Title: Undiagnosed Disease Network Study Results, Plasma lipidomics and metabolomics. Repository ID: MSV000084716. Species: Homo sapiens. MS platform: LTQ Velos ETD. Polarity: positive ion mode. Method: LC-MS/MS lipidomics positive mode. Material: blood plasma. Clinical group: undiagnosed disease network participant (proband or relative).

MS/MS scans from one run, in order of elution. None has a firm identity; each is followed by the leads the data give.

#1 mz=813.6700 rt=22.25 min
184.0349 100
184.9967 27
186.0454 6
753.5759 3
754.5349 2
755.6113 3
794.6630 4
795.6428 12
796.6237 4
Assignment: Best ion formula, uncertain: C47H92N2O6P+. What was isolated is the M+2 isotope of that ion.

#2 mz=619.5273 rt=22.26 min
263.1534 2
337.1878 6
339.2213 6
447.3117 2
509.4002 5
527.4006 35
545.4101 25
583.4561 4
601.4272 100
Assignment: Composition C39H71O5+; not identified further. This scan alone may not settle the call. Much of the strong signal is not assigned to this ion.

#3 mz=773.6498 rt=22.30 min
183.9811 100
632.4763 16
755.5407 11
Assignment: Best ion formula, uncertain: C44H90N2O6P+.

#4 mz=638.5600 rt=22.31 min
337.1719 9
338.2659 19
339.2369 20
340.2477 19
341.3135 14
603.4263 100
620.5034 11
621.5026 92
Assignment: Best ion formula, uncertain: C39H74NO5+. What was isolated is the M+2 isotope of that ion.

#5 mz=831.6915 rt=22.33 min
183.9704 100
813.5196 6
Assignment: Best ion formula, uncertain: C47H96N2O7P+. This scan alone may not settle the call. Much of the strong signal is not assigned to this ion.

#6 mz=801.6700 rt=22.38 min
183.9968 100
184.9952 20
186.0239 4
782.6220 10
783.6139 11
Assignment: Best ion formula, uncertain: C46H92N2O6P+. What was isolated is the M+2 isotope of that ion.

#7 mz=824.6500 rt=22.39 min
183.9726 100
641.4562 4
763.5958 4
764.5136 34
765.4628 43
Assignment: Composition C48H91NO7P+; not identified further. This scan alone may not settle the call. Much of the strong signal is not assigned to this ion.

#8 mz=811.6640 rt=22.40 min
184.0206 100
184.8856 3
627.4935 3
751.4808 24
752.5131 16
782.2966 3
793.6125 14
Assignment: Best ion formula, uncertain: C47H92N2O6P+. This scan alone may not settle the call. Much of the strong signal is not assigned to this ion.

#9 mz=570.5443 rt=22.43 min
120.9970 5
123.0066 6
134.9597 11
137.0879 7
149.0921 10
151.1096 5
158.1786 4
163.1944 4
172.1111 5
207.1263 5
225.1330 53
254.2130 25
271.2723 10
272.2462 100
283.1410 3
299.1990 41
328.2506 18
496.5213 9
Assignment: Best ion formula, uncertain: C35H72NO4+. This scan alone may not settle the call.

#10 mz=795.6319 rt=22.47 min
146.9816 16 C2H5NaO4P+
572.5769 3
590.5873 3
612.5679 100
613.5722 14
736.5613 38 C41H80NNaO6P+ loss of C3H9N
737.5644 6
795.6362 2 C44H89N2NaO6P+ (precursor)
Assignment: C44H89N2NaO6P+; most likely C44H89N2O6P as [M+Na]+. No structure assigned. Confidence 0.78.

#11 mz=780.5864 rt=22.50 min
294.3051 3
389.2936 41
392.2579 100 C26H34NO2+
639.5044 4
762.5085 11
Assignment: Probably PE 40:3, C45H84NO8P, as [M+H-H2O]+. Confidence 0.72.

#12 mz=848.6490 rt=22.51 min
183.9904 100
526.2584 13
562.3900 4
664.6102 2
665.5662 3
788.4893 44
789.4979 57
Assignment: Best ion formula, uncertain: C50H91NO7P+. This scan alone may not settle the call. Much of the strong signal is not assigned to this ion.

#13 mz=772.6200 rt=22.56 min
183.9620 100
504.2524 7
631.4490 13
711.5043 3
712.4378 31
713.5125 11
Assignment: Best ion formula, uncertain: C44H87NO7P+. This scan alone may not settle the call.

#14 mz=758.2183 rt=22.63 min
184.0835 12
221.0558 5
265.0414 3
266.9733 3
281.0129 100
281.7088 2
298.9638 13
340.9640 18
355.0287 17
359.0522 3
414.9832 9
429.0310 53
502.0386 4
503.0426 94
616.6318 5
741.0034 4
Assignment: Likely siloxane background ion. This scan alone may not settle the call. Confidence 0.93.

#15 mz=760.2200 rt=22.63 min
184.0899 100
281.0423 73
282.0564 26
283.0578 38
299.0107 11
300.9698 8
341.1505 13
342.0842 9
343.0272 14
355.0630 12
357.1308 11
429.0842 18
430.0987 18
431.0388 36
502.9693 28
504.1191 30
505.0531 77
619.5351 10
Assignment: Likely siloxane background ion. This scan alone may not settle the call. Confidence 0.85.

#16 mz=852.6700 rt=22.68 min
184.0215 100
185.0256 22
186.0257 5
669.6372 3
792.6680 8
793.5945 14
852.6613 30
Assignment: Best ion formula, uncertain: C50H93NO7P+. What was isolated is the M+2 isotope of that ion.

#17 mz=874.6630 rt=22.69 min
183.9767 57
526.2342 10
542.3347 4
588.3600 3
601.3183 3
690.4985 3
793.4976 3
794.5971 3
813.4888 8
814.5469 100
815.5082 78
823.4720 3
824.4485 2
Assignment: Best ion formula, uncertain: C52H93NO7P+. This scan alone may not settle the call. Much of the strong signal is not assigned to this ion.

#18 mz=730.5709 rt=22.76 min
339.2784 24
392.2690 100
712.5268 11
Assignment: Best ion formula, uncertain: C41H81NO7P+. This scan alone may not settle the call. Confidence 0.88.

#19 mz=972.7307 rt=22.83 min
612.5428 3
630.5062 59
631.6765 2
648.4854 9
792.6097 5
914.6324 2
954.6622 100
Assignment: Composition C54H102NO13+; not identified further. This scan alone may not settle the call. Much of the strong signal is not assigned to this ion.

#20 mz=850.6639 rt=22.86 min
183.9644 100 C2H3NO7P+
667.5779 2
790.5308 15
791.5176 15
Assignment: Tentatively the lipid PC 42:3 (C50H94NO8P, [M+H-H2O]+). This scan alone may not settle the call. Confidence 0.67.

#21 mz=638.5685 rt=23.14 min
339.3118 100
339.9455 3
341.3215 2
603.5438 48
620.5174 3
621.5443 45 C39H73O5+ loss of NH3
Assignment: Best ion formula, uncertain: C39H76NO5+. This scan alone may not settle the call. Confidence 0.88.

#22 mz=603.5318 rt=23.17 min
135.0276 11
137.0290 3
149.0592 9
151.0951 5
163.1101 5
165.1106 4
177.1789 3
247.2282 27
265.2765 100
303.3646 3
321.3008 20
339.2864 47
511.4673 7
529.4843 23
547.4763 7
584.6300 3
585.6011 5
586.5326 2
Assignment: Composition C39H71O4+; not identified further. This scan alone may not settle the call.

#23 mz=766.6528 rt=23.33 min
236.1452 3
264.1879 75 C20H24+•
340.2836 3
574.5077 4
586.4741 100
588.4958 16
604.5158 30 C34H70NO7+
641.5238 3
Assignment: Composition C46H88NO7+; not identified further. This scan alone may not settle the call. Confidence 0.98.

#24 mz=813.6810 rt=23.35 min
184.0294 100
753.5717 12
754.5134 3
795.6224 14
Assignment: Best ion formula, uncertain: C47H94N2O6P+. This scan alone may not settle the call.

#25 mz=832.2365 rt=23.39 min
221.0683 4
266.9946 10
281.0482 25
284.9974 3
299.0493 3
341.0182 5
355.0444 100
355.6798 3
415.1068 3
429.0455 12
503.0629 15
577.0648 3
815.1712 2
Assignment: Likely siloxane background ion. This scan alone may not settle the call. Confidence 0.93.
